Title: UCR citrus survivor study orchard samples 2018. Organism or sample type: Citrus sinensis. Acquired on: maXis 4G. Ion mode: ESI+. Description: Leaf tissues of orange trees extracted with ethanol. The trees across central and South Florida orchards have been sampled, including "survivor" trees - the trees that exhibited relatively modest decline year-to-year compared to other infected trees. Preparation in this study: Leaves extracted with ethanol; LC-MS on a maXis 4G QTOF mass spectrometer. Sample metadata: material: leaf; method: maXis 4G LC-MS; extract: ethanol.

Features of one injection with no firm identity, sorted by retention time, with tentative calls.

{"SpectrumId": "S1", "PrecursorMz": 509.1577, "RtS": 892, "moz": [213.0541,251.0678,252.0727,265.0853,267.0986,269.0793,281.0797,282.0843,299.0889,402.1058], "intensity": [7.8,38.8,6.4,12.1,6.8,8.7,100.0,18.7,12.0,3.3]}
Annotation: Best ion formula, uncertain: C29H26NaO7+. This scan alone may not settle the call.
Annotated peaks: 299.0889 C15H16NaO5+; 281.0797 C17H13O4+; 267.0986 C15H16NaO3+; 265.0853 C17H13O3+; 251.0678 C14H12NaO3+; 213.0541 C13H9O3+

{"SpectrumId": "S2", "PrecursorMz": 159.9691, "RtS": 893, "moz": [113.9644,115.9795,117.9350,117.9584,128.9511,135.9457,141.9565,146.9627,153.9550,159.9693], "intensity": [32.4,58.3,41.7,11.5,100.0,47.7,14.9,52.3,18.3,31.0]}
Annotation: Likely inorganic or metal-containing ion.

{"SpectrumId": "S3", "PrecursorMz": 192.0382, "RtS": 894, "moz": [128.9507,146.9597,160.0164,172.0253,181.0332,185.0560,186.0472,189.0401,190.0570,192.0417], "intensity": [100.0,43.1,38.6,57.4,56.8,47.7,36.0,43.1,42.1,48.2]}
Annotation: Formula: undetermined. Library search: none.

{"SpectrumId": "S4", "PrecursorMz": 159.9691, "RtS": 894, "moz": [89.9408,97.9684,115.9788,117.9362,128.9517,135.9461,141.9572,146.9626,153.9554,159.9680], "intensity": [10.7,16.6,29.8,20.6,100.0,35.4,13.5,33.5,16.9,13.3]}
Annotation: Likely inorganic or metal-containing ion.

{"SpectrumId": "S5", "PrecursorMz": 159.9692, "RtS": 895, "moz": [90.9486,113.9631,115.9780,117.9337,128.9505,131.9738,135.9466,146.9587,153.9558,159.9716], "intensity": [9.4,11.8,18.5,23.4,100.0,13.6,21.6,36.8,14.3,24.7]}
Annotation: Likely inorganic or metal-containing ion.

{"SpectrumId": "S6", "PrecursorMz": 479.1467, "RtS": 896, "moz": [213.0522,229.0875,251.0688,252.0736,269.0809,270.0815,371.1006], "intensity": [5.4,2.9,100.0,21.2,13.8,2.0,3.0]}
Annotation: The ion is C28H24NaO6+.

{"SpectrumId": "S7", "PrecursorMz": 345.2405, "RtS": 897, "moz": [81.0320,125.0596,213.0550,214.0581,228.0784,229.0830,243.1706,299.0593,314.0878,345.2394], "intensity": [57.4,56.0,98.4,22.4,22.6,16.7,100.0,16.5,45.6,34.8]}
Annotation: Best ion formula, uncertain: C20H34NaO3+. This scan alone may not settle the call.

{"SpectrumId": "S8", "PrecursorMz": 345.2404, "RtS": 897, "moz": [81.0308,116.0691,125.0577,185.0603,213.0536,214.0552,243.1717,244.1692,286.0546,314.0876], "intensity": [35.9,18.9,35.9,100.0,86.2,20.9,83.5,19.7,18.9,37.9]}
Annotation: Best ion formula, uncertain: C20H34NaO3+. Some main peaks are unassigned, so the spectrum may be mixed.

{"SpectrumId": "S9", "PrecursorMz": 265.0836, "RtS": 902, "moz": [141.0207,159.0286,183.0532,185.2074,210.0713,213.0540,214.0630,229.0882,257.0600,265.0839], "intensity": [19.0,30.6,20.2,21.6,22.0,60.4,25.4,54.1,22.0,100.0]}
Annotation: The ion is C15H14NaO3+. Another ion of the same compound would help confirm this. Some main peaks are unassigned, so the spectrum may be mixed.

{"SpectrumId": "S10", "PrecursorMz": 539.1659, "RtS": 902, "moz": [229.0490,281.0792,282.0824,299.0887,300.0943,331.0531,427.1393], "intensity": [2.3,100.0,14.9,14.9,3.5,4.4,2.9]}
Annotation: The ion is C30H28NaO8+.
